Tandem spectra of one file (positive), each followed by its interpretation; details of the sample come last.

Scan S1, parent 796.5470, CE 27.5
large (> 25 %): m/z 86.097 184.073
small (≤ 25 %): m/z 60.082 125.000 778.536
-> Ion C44H79NO9P+, likely [M+H]+ of C44H78NO9P; structure open. (p = 0.81).
Peaks:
  778.536 C44H77NO8P+ (H2O lost)
  184.073 C5H15NO4P+
  125.000 C2H6O4P+
  86.097 C5H12N+
  60.082 C3H10N+

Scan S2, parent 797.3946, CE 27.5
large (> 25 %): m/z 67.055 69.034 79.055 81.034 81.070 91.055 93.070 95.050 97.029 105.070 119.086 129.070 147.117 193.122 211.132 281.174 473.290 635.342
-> Ion formula probably C40H61O16+. (p = 0.76).
Peaks:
  635.342 C34H51O11+ (C6H10O5 lost)
  473.290 C28H41O6+
  281.174 C16H25O4+
  211.132 C12H19O3+
  193.122 C12H17O2+
  147.117 C11H15+
  129.070 C10H9+
  119.086 C9H11+
  105.070 C8H9+
  97.029 C5H5O2+
  95.050 C6H7O+
  93.070 C7H9+
  91.055 C7H7+
  81.070 C6H9+
  81.034 C5H5O+
  79.055 C6H7+
  69.034 C4H5O+
  67.055 C5H7+

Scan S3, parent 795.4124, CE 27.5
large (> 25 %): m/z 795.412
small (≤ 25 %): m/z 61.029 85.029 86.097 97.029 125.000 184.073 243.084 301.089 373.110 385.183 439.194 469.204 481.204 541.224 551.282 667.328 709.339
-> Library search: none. Formula: undetermined. Small ions: 97.029 C5H5O2+, 86.097 C5H12N+, 85.029 C4H5O2+, 61.029 C2H5O2+.

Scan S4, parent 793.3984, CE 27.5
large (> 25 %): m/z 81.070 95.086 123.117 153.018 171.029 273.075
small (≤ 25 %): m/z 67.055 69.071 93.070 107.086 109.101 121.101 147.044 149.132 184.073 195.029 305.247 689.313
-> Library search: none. Formula: undetermined. Small ions: 149.132 C11H17+, 123.117 C9H15+, 121.101 C9H13+, 109.101 C8H13+, 107.086 C8H11+, 95.086 C7H11+, 93.070 C7H9+, 81.070 C6H9+, 69.071 C5H9+.

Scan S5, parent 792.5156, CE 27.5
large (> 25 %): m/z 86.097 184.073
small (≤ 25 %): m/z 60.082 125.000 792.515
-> A weak lead: PC 36:7;O, C44H74NO9P, [M+H]+. (p = 0.64).
Peaks:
  792.515 C44H75NO9P+ (precursor)
  184.073 C5H15NO4P+
  125.000 C2H6O4P+
  86.097 C5H12N+
  60.082 C3H10N+

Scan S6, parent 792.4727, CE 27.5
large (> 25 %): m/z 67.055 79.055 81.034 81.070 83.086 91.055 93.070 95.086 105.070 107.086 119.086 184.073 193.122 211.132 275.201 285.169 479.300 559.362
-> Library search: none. Formula: undetermined. Small ions: 119.086 C9H11+, 107.086 C8H11+, 105.070 C8H9+, 95.086 C7H11+, 93.070 C7H9+, 91.055 C7H7+, 83.086 C6H11+, 81.070 C6H9+, 81.034 C5H5O+, 79.055 C6H7+. Possible markers: 91.055 (benzyl or tropylium).

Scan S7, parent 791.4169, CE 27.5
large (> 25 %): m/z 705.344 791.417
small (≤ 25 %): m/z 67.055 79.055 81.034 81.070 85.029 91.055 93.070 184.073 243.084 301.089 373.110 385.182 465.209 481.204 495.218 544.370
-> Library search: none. Formula: undetermined. Small ions: 93.070 C7H9+, 91.055 C7H7+, 85.029 C4H5O2+, 81.070 C6H9+, 81.034 C5H5O+, 79.055 C6H7+, 67.055 C5H7+. Possible markers: 91.055 (benzyl or tropylium).

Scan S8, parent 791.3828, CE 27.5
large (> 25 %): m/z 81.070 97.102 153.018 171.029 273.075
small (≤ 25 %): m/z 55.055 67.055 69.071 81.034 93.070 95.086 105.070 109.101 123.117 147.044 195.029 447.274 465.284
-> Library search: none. Formula: undetermined. Small ions: 123.117 C9H15+, 109.101 C8H13+, 105.070 C8H9+, 97.102 C7H13+, 95.086 C7H11+, 93.070 C7H9+, 81.070 C6H9+, 81.034 C5H5O+, 69.071 C5H9+.

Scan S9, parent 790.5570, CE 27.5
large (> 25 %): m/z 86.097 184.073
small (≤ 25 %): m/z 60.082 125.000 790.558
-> A weak lead: PC 34:2;O2, C42H80NO10P, [M+H]+. (p = 0.64).
Peaks:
  790.558 C42H81NO10P+ (precursor)
  184.073 C5H15NO4P+
  125.000 C2H6O4P+
  86.097 C5H12N+
  60.082 C3H10N+

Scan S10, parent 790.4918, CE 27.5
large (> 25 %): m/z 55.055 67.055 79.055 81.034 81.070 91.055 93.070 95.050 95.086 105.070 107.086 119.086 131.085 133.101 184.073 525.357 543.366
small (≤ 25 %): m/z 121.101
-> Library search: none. Formula: undetermined. Small ions: 133.101 C10H13+, 131.085 C10H11+, 121.101 C9H13+, 119.086 C9H11+, 107.086 C8H11+, 105.070 C8H9+, 95.086 C7H11+, 95.050 C6H7O+, 93.070 C7H9+, 91.055 C7H7+, 81.070 C6H9+, 81.034 C5H5O+, 79.055 C6H7+, 67.055 C5H7+. Possible markers: 91.055 (benzyl or tropylium).

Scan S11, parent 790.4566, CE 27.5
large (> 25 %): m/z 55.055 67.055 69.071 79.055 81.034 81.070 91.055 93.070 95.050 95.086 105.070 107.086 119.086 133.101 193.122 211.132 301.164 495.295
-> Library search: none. Formula: undetermined. Small ions: 133.101 C10H13+, 119.086 C9H11+, 107.086 C8H11+, 105.070 C8H9+, 95.086 C7H11+, 95.050 C6H7O+, 93.070 C7H9+, 91.055 C7H7+, 81.070 C6H9+, 81.034 C5H5O+, 79.055 C6H7+, 69.071 C5H9+, 67.055 C5H7+. Possible markers: 91.055 (benzyl or tropylium).

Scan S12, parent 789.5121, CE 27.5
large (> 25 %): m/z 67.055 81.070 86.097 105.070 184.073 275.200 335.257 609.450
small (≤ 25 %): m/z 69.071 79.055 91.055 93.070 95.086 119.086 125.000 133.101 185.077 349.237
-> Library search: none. Formula: undetermined. Precursor loses C6H12O6 to 609.450. Small ions: 133.101 C10H13+, 119.086 C9H11+, 105.070 C8H9+, 95.086 C7H11+, 93.070 C7H9+, 91.055 C7H7+, 86.097 C5H12N+, 81.070 C6H9+, 79.055 C6H7+. Possible markers: 91.055 (benzyl or tropylium).

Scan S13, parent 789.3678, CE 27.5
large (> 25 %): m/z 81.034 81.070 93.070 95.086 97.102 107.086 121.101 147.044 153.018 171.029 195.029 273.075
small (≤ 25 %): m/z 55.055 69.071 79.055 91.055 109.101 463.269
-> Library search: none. Formula: undetermined. Small ions: 121.101 C9H13+, 109.101 C8H13+, 107.086 C8H11+, 97.102 C7H13+, 95.086 C7H11+, 93.070 C7H9+, 91.055 C7H7+, 81.070 C6H9+, 81.034 C5H5O+, 79.055 C6H7+. Possible markers: 91.055 (benzyl or tropylium).

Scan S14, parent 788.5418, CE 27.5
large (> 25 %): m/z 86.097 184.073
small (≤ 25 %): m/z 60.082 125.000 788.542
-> Likely the lipid PS 36:2 (C42H78NO10P, [M+H]+). (p = 0.84).
Peaks:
  788.542 C42H79NO10P+ (precursor)
  184.073 C5H15NO4P+
  125.000 C2H6O4P+
  86.097 C5H12N+
  60.082 C3H10N+

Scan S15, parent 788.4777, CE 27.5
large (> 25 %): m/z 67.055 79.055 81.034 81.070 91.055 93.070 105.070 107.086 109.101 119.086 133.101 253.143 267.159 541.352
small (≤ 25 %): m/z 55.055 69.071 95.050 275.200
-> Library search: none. Formula: undetermined. Small ions: 133.101 C10H13+, 119.086 C9H11+, 109.101 C8H13+, 107.086 C8H11+, 105.070 C8H9+, 95.050 C6H7O+, 93.070 C7H9+, 91.055 C7H7+, 81.070 C6H9+, 81.034 C5H5O+, 79.055 C6H7+. Possible markers: 91.055 (benzyl or tropylium).

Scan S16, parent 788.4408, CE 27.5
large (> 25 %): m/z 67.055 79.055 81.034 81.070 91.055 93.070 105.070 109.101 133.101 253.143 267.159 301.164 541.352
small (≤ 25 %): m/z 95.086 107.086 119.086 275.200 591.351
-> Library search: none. Formula: undetermined. Small ions: 133.101 C10H13+, 119.086 C9H11+, 109.101 C8H13+, 107.086 C8H11+, 105.070 C8H9+, 95.086 C7H11+, 93.070 C7H9+, 91.055 C7H7+, 81.070 C6H9+, 81.034 C5H5O+, 79.055 C6H7+. Possible markers: 91.055 (benzyl or tropylium).

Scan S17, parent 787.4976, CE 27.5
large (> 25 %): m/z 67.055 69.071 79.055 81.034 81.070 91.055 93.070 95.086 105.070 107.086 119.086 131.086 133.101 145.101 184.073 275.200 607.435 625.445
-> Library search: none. Formula: undetermined. Precursor loses C6H10O5 to 625.445, C6H12O6 to 607.435. Small ions: 145.101 C11H13+, 133.101 C10H13+, 131.086 C10H11+, 119.086 C9H11+, 107.086 C8H11+, 105.070 C8H9+, 95.086 C7H11+, 93.070 C7H9+, 91.055 C7H7+, 81.070 C6H9+, 81.034 C5H5O+, 79.055 C6H7+, 69.071 C5H9+. Possible markers: 91.055 (benzyl or tropylium).

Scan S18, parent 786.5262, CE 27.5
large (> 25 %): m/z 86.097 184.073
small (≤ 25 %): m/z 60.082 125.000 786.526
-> Likely the lipid PC 34:4;O2 (C42H76NO10P, [M+H]+). (p = 0.80).
Peaks:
  786.526 C42H77NO10P+ (precursor)
  184.073 C5H15NO4P+
  125.000 C2H6O4P+
  86.097 C5H12N+
  60.082 C3H10N+

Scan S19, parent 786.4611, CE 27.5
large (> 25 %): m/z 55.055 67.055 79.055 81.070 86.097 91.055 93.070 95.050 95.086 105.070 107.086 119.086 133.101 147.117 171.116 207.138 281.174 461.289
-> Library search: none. Formula: undetermined. Small ions: 171.116 C13H15+, 147.117 C11H15+, 133.101 C10H13+, 119.086 C9H11+, 107.086 C8H11+, 105.070 C8H9+, 95.086 C7H11+, 95.050 C6H7O+, 93.070 C7H9+, 91.055 C7H7+, 86.097 C5H12N+, 81.070 C6H9+, 79.055 C6H7+, 67.055 C5H7+. Possible markers: 91.055 (benzyl or tropylium).

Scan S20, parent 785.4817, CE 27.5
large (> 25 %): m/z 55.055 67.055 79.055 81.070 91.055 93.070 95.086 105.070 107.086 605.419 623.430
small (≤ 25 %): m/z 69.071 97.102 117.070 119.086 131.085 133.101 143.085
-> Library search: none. Formula: undetermined. Precursor loses C6H10O5 to 623.430, C6H12O6 to 605.419. Small ions: 143.085 C11H11+, 133.101 C10H13+, 131.085 C10H11+, 119.086 C9H11+, 117.070 C9H9+, 107.086 C8H11+, 105.070 C8H9+, 97.102 C7H13+, 95.086 C7H11+, 93.070 C7H9+, 91.055 C7H7+, 81.070 C6H9+, 79.055 C6H7+. Possible markers: 91.055 (benzyl or tropylium).

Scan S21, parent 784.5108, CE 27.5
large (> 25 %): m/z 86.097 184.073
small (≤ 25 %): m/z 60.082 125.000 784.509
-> A weak lead: PC 34:5;O2, C42H74NO10P, [M+H]+. (p = 0.60).
Peaks:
  784.509 C42H75NO10P+ (precursor)
  184.073 C5H15NO4P+
  125.000 C2H6O4P+
  86.097 C5H12N+
  60.082 C3H10N+

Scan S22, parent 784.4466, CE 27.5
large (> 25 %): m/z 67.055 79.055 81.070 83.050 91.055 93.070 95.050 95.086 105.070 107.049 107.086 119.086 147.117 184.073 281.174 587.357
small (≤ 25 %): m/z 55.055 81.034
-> Ion C40H66NO14+, likely [M+NH4]+ of C40H62O14; structure open. (p = 0.77).
Peaks:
  587.357 C34H51O8+ (C6H15NO6 lost)
  281.174 C16H25O4+
  184.073 C9H12O4+•
  147.117 C11H15+
  119.086 C9H11+
  107.086 C8H11+
  107.049 C7H7O+
  105.070 C8H9+
  95.086 C7H11+
  95.050 C6H7O+
  93.070 C7H9+
  91.055 C7H7+
  83.050 C5H7O+
  81.070 C6H9+
  81.034 C5H5O+
  79.055 C6H7+
  67.055 C5H7+
  55.055 C4H7+

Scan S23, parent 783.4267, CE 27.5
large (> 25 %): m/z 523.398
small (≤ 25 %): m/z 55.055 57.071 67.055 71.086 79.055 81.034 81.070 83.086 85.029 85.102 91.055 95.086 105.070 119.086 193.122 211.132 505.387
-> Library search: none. Formula: undetermined. Small ions: 119.086 C9H11+, 105.070 C8H9+, 95.086 C7H11+, 91.055 C7H7+, 85.102 C6H13+, 85.029 C4H5O2+, 83.086 C6H11+, 81.070 C6H9+, 81.034 C5H5O+, 79.055 C6H7+, 71.086 C5H11+, 67.055 C5H7+.

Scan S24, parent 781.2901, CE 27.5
large (> 25 %): m/z 109.101 111.044 137.096 153.018 165.091 171.029 273.075 329.159
small (≤ 25 %): m/z 67.055 69.034 81.034 83.050 129.055 147.044 195.029 201.112 311.148 473.202
-> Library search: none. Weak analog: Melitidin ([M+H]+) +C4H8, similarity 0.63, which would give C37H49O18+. Formula: undetermined. Small ions: 137.096 C9H13O+, 129.055 C6H9O3+, 111.044 C6H7O2+, 109.101 C8H13+, 83.050 C5H7O+, 81.034 C5H5O+, 69.034 C4H5O+.

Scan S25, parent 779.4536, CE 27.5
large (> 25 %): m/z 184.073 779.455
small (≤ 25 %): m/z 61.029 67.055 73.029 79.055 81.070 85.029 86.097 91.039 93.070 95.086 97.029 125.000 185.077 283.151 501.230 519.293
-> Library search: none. Formula: undetermined. Small ions: 97.029 C5H5O2+, 95.086 C7H11+, 93.070 C7H9+, 91.039 C3H7O3+, 86.097 C5H12N+, 85.029 C4H5O2+, 81.070 C6H9+, 79.055 C6H7+, 73.029 C3H5O2+, 67.055 C5H7+.
